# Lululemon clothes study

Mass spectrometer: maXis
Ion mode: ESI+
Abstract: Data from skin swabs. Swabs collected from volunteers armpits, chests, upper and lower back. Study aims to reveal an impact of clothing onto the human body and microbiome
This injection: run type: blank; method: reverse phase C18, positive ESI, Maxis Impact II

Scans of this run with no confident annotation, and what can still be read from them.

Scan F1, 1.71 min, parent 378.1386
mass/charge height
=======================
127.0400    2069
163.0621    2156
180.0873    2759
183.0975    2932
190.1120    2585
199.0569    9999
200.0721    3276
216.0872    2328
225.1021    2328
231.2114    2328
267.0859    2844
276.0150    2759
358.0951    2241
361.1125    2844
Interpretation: Losses from the precursor: NH3 to 361.1125, C6H10O5 to 216.0872. Candidate ion formulas, none certain: C19H19F3N3O2+ (78% of fragment height).

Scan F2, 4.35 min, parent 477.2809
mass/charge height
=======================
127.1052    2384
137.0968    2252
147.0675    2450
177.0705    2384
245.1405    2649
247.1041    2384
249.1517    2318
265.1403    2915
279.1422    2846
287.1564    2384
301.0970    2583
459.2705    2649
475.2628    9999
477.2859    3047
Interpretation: Losses from the precursor: H2O to 459.2705.

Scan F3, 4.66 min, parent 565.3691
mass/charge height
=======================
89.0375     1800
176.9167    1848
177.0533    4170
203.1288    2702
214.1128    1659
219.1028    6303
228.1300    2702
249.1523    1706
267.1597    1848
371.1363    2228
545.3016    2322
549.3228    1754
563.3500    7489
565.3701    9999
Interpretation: Unassigned.

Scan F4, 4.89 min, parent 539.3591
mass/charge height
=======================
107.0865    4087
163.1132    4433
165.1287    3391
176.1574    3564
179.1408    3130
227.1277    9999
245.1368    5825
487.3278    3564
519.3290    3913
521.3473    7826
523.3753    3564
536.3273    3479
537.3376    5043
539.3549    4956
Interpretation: Losses from the precursor: H2O to 521.3473. By mass alone: 107.0865 C8H11+.

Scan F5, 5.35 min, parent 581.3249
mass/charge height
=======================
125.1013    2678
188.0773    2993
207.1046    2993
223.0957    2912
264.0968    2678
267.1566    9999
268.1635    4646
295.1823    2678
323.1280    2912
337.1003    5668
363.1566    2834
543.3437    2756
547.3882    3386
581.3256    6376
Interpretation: Unassigned.

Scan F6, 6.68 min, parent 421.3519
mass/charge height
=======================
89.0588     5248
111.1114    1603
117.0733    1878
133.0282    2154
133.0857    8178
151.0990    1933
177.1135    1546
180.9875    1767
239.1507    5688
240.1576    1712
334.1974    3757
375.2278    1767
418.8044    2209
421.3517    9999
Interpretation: C23H49O6+; most likely C23H48O6 as [M+H]+. No structure assigned.

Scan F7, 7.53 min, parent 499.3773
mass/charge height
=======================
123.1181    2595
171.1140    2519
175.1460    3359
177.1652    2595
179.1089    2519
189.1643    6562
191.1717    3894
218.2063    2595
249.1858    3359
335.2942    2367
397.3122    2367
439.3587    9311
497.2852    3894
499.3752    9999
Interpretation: Losses from the precursor: C2H4O2 to 439.3587. Best ion formula, uncertain: C32H51O4+. Much of the strong signal is not assigned to this ion.

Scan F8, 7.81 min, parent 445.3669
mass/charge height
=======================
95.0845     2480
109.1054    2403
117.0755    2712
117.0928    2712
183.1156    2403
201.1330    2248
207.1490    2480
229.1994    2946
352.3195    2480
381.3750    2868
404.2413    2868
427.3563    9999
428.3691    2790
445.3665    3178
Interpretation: Losses from the precursor: H2O to 427.3563. Best ion formula, uncertain: C29H49O3+. Much of the strong signal is not assigned to this ion.

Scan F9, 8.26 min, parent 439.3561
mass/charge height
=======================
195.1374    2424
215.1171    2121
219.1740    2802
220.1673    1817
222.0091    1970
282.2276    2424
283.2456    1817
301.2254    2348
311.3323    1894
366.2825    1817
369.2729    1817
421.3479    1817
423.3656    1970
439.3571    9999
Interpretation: Losses from the precursor: H2O to 421.3479. Best ion formula, uncertain: C30H47O2+. Much of the strong signal is not assigned to this ion.

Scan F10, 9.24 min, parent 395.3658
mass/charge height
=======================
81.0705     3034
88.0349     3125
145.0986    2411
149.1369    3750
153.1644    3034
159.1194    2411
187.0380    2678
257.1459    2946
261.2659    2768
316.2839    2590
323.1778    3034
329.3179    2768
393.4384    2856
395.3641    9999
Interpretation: By mass alone: 153.1644 C11H21+, 81.0705 C6H9+.
